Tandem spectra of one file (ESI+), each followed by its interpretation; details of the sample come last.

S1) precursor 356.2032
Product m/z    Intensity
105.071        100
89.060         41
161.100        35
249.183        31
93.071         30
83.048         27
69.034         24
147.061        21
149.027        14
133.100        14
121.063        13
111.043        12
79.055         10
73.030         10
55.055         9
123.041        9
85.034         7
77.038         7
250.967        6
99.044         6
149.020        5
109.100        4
By mass alone: 89.060 C4H9O2+, 79.055 C6H7+, 55.055 C4H7+. Often a marker: 89.060 (polyethylene glycol unit); isomers are possible. Formula: undetermined. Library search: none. tR 4.8 min.

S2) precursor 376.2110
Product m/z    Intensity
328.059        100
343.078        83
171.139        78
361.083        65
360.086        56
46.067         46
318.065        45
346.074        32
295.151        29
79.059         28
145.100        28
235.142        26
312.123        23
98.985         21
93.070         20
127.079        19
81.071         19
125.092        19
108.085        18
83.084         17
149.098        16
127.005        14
By mass alone: 149.098 C10H13O+, 93.070 C7H9+, 83.084 C6H11+. Formula: undetermined. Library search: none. tR 4.8 min.

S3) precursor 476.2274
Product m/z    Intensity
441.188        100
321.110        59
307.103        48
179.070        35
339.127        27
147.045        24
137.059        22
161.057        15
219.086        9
Best ion formula, uncertain: C23H35NNaO8+. Another ion of the same compound would help confirm this. tR 5.0 min.
Annotated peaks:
  147.045 C9H7O2+
  161.057 C8H10NaO2+
  179.070 C10H11O3+
  219.086 C9H15O6+
  321.110 C20H17O4+ (loss of C3H18NNaO4)
  339.127 C14H22NNaO7+•

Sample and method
MS platform: TripleTOF 5600
Method: positive mode, TripleTOF 5600
Run type: pooled QC
Dataset: Nitrogen deposition soil samples
